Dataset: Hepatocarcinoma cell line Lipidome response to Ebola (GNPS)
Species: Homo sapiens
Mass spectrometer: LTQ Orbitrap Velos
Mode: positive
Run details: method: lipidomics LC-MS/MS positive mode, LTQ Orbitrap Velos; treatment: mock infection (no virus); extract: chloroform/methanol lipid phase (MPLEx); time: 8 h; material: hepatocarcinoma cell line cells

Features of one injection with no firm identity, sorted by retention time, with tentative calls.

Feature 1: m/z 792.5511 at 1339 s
strong (>30%): 651.533 184.074 164.009 [C2H8NNaO4P+]
medium (5-30%): 749.511 [C41H75NaO8P+] 629.552 [C41H73O4+] 465.239 [C23H39NaO6P+] 341.306 [C21H41O3+] 186.078 185.077 120.966
weak (<5%): 792.551 [precursor] 669.544 461.265 443.254 271.242 205.196 187.082 145.998 125.000 95.085
Assignment: Best ion formula, uncertain: C43H80NNaO8P+. Class: Glycerophospholipids.

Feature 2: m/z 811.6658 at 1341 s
strong (>30%): 752.669 [C46H91NO4P+] 184.101
medium (5-30%): 794.754 793.768 753.585 751.932 628.618
weak (<5%): 629.619 627.624 185.038
Assignment: Likely the lipid SM 42:3;O2 (C47H91N2O6P, [M+H]+). This scan alone may not settle the call.

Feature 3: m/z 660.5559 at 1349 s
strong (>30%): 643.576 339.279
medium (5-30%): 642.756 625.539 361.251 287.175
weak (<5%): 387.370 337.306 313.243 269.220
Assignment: Ion formula C41H74NO5+; adduct and structure open. This scan alone may not settle the call. Some main peaks are unassigned, so the spectrum may be mixed.

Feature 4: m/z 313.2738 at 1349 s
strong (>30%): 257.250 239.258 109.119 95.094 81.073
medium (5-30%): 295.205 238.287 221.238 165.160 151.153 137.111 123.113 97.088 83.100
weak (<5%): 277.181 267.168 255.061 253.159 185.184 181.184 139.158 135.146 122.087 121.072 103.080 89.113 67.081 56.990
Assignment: Best ion formula, uncertain: C19H37O3+. This scan alone may not settle the call. Some main peaks are unassigned, so the spectrum may be mixed.

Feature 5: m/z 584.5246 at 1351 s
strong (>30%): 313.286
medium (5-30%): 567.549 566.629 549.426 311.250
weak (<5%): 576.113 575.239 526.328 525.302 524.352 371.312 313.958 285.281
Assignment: Ion formula C35H70NO5+; adduct and structure open. This scan alone may not settle the call.

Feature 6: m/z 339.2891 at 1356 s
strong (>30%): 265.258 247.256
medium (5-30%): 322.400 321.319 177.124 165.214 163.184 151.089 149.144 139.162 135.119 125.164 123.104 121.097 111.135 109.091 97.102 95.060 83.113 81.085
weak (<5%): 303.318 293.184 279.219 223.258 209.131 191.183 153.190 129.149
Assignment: Best ion formula, uncertain: C21H39O3+. Some main peaks are unassigned, so the spectrum may be mixed.

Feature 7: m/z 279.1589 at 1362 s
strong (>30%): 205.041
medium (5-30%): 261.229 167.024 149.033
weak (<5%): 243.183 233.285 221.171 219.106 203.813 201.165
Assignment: Ion formula C16H23O4+; adduct and structure open. This scan alone may not settle the call. Some main peaks are unassigned, so the spectrum may be mixed.

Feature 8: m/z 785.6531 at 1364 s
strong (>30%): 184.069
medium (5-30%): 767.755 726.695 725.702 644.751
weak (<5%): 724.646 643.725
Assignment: Ion formula C45H90N2O6P+; adduct and structure open.

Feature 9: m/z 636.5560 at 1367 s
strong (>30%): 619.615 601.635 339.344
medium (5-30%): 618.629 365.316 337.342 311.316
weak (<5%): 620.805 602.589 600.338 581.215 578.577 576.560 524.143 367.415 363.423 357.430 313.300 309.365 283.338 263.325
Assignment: Likely inorganic or metal-containing ion.

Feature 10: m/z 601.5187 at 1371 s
strong (>30%): 601.520 [precursor] 95.085 [C7H11+]
medium (5-30%): 545.494 [C36H65O3+] 527.484 [C36H63O2+] 339.290 [C21H39O3+] 313.275 [C19H37O3+] 289.253 [C20H33O+] 265.253 [C18H33O+] 263.238 [C18H31O+] 247.243 [C18H31+] 245.227 [C18H29+] 175.149 [C13H19+] 163.148 [C12H19+] 161.133 [C12H17+] 149.133 [C11H17+] 147.117 [C11H15+] 137.133 [C10H17+] 135.117 [C10H15+] 133.101 [C10H13+] 123.117 [C9H15+] 121.101 [C9H13+] 119.086 [C9H11+] 111.117 [C8H15+] 111.081 [C7H11O+] 109.101 [C8H13+] 107.086 [C8H11+] 97.101 [C7H13+] 93.070 [C7H9+]
Assignment: Ion C39H69O4+, likely [M+H-H2O]+ of C39H70O5; structure open.

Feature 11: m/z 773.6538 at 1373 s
strong (>30%): 184.065
medium (5-30%): 755.719 632.669 [C43H86NO+]
weak (<5%): 631.640
Assignment: Likely the lipid SM 39:1;O2 (C44H89N2O6P, [M+H]+). This scan alone may not settle the call.

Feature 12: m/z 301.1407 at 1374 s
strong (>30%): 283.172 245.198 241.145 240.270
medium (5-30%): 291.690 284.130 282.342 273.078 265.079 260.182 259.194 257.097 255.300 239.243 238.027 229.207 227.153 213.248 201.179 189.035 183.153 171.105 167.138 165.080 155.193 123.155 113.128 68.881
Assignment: Ion formula C16H22NaO4+; adduct and structure open. Another ion of the same compound would help confirm this. Some main peaks are unassigned, so the spectrum may be mixed.

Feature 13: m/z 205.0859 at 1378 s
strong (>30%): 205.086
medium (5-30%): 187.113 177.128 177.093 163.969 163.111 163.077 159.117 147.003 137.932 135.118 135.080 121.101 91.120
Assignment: Best ion formula, uncertain: C12H13O3+. This scan alone may not settle the call.

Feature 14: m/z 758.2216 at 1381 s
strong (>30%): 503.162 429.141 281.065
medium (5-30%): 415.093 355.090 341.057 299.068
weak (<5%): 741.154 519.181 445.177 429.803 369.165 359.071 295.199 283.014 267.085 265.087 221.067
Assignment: Likely siloxane background ion. This scan alone may not settle the call.

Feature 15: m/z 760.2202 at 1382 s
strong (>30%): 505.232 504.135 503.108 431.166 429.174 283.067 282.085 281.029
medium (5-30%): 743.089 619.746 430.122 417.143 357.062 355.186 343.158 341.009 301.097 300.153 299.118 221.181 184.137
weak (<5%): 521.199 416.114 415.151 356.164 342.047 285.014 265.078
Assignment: Likely siloxane background ion. This scan alone may not settle the call.

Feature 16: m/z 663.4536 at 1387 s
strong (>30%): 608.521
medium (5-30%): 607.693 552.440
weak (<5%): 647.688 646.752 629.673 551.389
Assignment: Ion formula C42H64O4P+; adduct and structure open. This scan alone may not settle the call. Some main peaks are unassigned, so the spectrum may be mixed.

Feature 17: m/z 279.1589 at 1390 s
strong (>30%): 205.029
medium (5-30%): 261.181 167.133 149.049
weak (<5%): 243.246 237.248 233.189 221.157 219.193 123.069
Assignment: Ion formula C16H23O4+; adduct and structure open. This scan alone may not settle the call. Some main peaks are unassigned, so the spectrum may be mixed.

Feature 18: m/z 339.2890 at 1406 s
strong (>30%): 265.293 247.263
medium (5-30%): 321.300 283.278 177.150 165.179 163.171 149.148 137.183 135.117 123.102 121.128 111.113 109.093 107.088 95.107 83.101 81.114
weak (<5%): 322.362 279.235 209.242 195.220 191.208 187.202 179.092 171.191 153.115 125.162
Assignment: Best ion formula, uncertain: C21H39O3+. This scan alone may not settle the call. Some main peaks are unassigned, so the spectrum may be mixed.

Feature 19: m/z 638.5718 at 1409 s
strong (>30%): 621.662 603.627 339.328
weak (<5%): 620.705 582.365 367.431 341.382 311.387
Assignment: Ion formula C39H76NO5+; adduct and structure open. This scan alone may not settle the call. Some main peaks are unassigned, so the spectrum may be mixed.
